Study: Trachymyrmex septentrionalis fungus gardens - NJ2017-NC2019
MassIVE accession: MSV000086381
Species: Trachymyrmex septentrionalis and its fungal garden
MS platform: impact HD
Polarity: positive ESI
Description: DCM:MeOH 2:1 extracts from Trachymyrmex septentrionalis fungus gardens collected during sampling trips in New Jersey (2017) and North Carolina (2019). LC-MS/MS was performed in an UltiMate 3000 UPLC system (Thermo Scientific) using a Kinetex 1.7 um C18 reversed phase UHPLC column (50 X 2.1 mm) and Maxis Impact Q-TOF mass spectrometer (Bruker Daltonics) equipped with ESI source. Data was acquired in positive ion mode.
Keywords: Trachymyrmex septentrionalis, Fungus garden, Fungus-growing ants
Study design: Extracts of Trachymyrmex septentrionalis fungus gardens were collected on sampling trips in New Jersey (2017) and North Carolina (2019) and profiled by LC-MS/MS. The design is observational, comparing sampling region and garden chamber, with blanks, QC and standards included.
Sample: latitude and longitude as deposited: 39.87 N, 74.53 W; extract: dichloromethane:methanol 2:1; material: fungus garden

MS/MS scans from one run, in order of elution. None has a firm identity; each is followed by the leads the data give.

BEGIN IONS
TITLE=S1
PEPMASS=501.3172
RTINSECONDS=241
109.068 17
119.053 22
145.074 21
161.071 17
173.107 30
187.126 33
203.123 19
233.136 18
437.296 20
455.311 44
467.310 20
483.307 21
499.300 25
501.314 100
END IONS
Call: Precursor loses H2O to 483.307, CH2O2 to 455.311. By mass alone: 173.107 C11H13N2+.

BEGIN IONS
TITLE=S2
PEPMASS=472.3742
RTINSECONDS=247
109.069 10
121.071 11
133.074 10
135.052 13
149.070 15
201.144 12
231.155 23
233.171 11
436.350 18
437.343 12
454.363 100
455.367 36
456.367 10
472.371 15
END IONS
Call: Precursor loses H2O to 454.363.

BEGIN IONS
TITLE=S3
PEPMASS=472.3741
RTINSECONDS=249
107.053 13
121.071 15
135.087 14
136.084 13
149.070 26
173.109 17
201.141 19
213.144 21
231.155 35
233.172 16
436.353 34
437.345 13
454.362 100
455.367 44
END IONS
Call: Precursor loses H2O to 454.362, 2 H2O to 436.353.

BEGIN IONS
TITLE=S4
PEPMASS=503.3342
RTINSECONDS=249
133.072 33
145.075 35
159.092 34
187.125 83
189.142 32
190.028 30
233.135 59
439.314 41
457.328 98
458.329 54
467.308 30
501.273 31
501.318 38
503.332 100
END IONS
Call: Precursor loses CH2O2 to 457.328. By mass alone: 159.092 C10H11N2+. Commonly read as 159.092 (tryptophan immonium), though other structures fit.

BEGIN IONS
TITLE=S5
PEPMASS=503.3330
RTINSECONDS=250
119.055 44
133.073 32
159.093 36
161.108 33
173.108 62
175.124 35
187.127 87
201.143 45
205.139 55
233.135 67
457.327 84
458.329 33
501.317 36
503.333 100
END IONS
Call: Precursor loses CH2O2 to 457.327.

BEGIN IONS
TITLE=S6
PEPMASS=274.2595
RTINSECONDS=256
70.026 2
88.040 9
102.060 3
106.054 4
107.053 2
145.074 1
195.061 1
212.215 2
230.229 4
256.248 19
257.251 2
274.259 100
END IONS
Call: Precursor loses H2O to 256.248.

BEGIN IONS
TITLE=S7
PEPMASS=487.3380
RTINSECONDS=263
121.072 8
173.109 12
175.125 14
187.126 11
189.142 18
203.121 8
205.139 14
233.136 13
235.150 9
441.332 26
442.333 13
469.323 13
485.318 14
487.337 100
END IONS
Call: Precursor loses CH2O2 to 441.332.

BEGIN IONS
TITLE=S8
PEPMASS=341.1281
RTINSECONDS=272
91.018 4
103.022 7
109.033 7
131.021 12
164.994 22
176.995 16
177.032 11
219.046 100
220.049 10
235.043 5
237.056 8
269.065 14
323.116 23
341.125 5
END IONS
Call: Precursor loses H2O to 323.116.

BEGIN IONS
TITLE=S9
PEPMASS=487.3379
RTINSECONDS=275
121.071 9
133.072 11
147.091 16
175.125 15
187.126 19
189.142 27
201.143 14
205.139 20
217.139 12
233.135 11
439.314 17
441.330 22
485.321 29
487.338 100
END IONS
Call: Precursor loses CH2O2 to 441.330.

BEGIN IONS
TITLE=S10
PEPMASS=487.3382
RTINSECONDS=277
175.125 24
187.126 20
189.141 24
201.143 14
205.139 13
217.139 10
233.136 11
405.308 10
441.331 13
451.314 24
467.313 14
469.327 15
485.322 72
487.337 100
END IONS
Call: Precursor loses H2O to 469.327, CH2O2 to 441.331.

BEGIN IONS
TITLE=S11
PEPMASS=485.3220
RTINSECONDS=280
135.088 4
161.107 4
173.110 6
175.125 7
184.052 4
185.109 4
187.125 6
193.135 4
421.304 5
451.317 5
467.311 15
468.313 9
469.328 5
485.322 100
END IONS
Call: Precursor loses H2O to 467.311, CH2O2 + H2O to 421.304. By mass alone: 161.107 C10H13N2+.

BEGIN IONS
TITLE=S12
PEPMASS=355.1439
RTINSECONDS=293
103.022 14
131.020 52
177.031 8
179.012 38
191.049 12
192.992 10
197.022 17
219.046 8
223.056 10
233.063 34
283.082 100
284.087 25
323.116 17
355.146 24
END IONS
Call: Probably not a sample metabolite as such: iron adduct ion, FeC16H29NO4+.

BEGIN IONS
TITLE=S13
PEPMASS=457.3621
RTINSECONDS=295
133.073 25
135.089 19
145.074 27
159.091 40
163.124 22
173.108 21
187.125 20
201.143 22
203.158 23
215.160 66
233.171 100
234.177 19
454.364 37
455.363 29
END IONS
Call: By mass alone: 173.108 C11H13N2+.

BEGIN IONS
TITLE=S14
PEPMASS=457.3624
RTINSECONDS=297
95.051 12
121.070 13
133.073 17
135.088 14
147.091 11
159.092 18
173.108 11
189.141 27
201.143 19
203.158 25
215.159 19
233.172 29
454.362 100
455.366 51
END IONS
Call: By mass alone: 159.092 C10H11N2+. Commonly read as 159.092 (tryptophan immonium), though other structures fit.

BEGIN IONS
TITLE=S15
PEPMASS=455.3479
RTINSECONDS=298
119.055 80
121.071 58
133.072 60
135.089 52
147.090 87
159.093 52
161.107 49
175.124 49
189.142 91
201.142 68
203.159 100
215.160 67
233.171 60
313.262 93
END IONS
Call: No annotation.

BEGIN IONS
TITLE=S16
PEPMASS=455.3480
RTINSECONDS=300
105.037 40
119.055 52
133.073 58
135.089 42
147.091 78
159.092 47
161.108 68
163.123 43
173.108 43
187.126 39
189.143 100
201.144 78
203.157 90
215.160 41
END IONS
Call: By mass alone: 173.108 C11H13N2+, 163.123 C10H15N2+, 161.108 C10H13N2+, 159.092 C10H11N2+. Commonly read as 159.092 (tryptophan immonium), though other structures fit.

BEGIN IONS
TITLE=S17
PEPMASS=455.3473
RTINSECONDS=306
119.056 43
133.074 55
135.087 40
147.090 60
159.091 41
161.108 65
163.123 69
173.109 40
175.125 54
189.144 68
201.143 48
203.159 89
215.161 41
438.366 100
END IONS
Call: By mass alone: 163.123 C10H15N2+, 161.108 C10H13N2+, 159.091 C10H11N2+. Commonly read as 159.091 (tryptophan immonium), though other structures fit.

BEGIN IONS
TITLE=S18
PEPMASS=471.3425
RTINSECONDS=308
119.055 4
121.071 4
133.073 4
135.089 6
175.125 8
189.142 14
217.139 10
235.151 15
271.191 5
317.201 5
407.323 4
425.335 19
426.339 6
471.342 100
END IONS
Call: Precursor loses CH2O2 to 425.335.

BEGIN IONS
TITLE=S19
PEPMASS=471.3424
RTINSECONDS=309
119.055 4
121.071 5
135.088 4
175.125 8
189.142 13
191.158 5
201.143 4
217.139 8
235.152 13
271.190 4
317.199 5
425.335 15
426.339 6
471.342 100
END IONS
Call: Precursor loses CH2O2 to 425.335.

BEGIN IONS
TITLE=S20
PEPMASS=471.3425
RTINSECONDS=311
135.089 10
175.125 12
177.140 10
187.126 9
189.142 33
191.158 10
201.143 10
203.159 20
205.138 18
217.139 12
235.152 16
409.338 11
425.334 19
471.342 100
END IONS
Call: Unknown.

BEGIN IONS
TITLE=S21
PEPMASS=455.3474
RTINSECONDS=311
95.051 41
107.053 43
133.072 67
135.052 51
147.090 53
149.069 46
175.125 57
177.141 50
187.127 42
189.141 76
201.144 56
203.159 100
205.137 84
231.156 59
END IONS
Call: No confident match or formula.

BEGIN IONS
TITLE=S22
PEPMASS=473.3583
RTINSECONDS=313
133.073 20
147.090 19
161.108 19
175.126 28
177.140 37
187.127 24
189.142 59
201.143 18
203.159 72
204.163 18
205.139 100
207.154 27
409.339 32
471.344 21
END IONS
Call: By mass alone: 161.108 C10H13N2+.

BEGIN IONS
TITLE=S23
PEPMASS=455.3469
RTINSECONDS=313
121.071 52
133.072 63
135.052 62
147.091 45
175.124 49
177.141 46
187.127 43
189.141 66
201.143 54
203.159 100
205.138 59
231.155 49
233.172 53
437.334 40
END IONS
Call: Precursor loses H2O to 437.334.

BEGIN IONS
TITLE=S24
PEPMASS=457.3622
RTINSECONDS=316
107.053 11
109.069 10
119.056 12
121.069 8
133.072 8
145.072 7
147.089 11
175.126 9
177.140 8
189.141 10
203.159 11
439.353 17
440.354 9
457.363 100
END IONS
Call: Unknown.

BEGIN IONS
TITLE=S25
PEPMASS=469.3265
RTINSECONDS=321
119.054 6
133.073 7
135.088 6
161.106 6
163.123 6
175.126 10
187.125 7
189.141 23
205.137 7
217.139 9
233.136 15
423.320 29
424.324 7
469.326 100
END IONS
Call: Precursor loses CH2O2 to 423.320. By mass alone: 163.123 C10H15N2+.

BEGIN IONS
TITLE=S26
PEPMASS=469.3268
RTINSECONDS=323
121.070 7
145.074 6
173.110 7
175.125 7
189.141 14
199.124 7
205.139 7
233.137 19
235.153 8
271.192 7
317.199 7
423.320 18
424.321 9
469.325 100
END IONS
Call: Precursor loses CH2O2 to 423.320.

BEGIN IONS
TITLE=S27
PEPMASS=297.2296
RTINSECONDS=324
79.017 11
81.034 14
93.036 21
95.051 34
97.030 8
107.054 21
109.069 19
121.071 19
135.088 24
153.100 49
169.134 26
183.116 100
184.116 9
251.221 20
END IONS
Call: By mass alone: 81.034 C5H5O+.

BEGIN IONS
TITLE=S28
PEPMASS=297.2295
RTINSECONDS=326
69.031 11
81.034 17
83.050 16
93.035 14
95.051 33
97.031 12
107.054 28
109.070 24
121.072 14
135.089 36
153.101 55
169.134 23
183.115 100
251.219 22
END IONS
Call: By mass alone: 83.050 C5H7O+, 81.034 C5H5O+.

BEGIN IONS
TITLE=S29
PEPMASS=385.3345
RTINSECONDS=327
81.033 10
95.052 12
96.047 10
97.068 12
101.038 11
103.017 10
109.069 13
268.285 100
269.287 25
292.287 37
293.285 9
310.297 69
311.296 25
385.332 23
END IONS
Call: By mass alone: 101.038 C8H5+.
